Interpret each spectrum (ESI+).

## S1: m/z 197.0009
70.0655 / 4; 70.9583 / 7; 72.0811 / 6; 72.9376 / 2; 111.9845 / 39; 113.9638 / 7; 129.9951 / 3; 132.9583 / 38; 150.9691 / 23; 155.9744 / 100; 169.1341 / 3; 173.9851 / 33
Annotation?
Likely inorganic or metal-containing ion. Estimated probability 0.80. Eluted at 320 s.

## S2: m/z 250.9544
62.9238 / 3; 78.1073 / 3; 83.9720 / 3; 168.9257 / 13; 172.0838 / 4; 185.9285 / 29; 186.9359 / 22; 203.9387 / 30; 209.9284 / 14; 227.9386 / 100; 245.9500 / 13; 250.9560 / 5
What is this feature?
Likely inorganic or metal-containing ion. Estimated probability 0.80. Eluted at 321 s.

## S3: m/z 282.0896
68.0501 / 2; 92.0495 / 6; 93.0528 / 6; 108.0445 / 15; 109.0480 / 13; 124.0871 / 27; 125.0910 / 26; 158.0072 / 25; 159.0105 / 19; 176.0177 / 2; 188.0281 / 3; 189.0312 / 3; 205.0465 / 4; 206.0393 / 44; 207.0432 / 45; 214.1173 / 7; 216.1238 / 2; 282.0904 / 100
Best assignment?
Fragments with one fitting formula: 124.0871 C6H10N3+, 108.0445 C6H6NO+, 92.0495 C6H6N+. Formula: undetermined. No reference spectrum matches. Eluted at 321 s.

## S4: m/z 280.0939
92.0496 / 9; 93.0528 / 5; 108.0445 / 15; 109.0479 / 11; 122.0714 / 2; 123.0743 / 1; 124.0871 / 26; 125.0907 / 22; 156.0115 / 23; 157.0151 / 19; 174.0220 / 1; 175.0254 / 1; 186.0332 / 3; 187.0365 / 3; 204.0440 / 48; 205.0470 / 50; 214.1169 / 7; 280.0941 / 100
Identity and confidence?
Fragments with one fitting formula: 124.0871 C6H10N3+, 108.0445 C6H6NO+, 92.0496 C6H6N+. Formula: undetermined. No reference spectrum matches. Eluted at 323 s.

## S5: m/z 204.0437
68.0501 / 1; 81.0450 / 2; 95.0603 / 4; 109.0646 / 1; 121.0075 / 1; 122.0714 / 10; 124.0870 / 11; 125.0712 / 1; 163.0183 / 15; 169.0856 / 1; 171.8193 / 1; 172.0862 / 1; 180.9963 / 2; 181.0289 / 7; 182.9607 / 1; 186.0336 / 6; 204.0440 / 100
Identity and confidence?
Tentative composition C6H10N3O3S+. Estimated probability 0.59. Eluted at 324 s.
Assigned peaks: 204.0440 precursor | 186.0336 C6H8N3O2S+ | 163.0183 C4H7N2O3S+ | 125.0712 C6H9N2O+ | 124.0870 C6H10N3+ | 122.0714 C6H8N3+ | 121.0075 C2H5N2O2S+ | 95.0603 C5H7N2+ | 81.0450 C4H5N2+ | 68.0501 C4H6N+

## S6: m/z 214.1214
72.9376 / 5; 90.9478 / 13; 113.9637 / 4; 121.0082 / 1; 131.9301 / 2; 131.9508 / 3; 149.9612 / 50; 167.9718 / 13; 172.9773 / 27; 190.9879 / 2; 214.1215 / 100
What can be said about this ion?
Likely inorganic or metal-containing ion. Estimated probability 0.80. Eluted at 327 s.

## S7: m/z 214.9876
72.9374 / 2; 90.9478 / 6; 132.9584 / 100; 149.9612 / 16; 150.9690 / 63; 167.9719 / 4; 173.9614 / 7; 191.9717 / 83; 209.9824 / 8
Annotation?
Likely inorganic or metal-containing ion. Estimated probability 0.80. Eluted at 327 s.

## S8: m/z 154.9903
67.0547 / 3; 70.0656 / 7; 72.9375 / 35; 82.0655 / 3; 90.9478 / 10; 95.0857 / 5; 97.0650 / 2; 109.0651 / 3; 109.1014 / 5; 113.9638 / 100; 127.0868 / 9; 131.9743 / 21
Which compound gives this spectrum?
Likely inorganic or metal-containing ion. Estimated probability 0.80. Eluted at 334 s.

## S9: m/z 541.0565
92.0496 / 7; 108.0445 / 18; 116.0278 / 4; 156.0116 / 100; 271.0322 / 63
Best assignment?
The ion at 271.0322 would be the monomer if this is a proton-bound dimer. Fragments with one fitting formula: 108.0445 C6H6NO+, 92.0496 C6H6N+. Formula: undetermined. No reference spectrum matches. Eluted at 343 s.

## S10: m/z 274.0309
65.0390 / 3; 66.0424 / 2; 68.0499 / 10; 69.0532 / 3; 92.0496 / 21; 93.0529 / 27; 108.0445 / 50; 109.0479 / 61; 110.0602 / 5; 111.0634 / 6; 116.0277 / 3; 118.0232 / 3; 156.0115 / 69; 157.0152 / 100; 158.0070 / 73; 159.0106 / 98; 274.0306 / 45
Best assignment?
Fragments with one fitting formula: 108.0445 C6H6NO+, 92.0496 C6H6N+, 68.0499 C4H6N+. Formula: undetermined. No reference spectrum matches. Eluted at 343 s.

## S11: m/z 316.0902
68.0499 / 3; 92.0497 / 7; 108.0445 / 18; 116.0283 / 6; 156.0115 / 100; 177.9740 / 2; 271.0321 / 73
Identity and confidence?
Precursor loses C2H7N to 271.0321. Fragments with one fitting formula: 108.0445 C6H6NO+, 92.0497 C6H6N+. Formula: undetermined. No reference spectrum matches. Eluted at 343 s.

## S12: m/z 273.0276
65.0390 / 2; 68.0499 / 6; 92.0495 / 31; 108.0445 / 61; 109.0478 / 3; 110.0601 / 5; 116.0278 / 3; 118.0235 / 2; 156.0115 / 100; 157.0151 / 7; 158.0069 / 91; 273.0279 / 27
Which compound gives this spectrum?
Fragments with one fitting formula: 110.0601 C6H8NO+, 108.0445 C6H6NO+, 92.0495 C6H6N+, 68.0499 C4H6N+. Formula: undetermined. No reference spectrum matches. Eluted at 344 s.

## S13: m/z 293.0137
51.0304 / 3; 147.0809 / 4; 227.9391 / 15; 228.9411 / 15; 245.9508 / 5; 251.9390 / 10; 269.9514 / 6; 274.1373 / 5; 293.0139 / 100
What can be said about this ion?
Composition C9H10N4NaO2S2+; not identified further. This ion alone may not settle the call. Eluted at 347 s.

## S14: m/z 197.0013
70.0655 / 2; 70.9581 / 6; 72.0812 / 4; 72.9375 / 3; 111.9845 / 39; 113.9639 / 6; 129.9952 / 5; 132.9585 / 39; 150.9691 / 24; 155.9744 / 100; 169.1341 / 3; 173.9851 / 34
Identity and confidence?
Likely inorganic or metal-containing ion. Estimated probability 0.80. Eluted at 347 s.

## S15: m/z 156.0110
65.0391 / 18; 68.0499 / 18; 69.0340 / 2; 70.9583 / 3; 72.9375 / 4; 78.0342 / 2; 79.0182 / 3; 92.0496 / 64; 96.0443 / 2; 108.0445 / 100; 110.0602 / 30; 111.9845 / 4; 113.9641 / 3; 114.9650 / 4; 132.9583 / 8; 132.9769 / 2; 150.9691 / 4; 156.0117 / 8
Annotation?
[M+H-H2O]+ of C6H7NO3S; best candidate, uncertain: Sulfanilic acid, Nc1ccc(S(=O)(=O)O)cc1. Class: Benzene and substituted derivatives. Estimated probability 0.53. Eluted at 347 s.
Assigned peaks: 156.0117 precursor | 108.0445 C6H6NO+ | 92.0496 C6H6N+ | 68.0499 C4H6N+ | 65.0391 C5H5+
Ranked candidates for C6H7NO3S [M+H-H2O]+: Sulfanilic acid, Nc1ccc(S(=O)(=O)O)cc1 (0.53) | none of these (0.47)

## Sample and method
Instrument: Q Exactive
Study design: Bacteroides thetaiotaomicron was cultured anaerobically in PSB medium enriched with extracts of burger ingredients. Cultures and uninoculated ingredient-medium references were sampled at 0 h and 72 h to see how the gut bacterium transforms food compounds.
Run type: pooled QC
Method: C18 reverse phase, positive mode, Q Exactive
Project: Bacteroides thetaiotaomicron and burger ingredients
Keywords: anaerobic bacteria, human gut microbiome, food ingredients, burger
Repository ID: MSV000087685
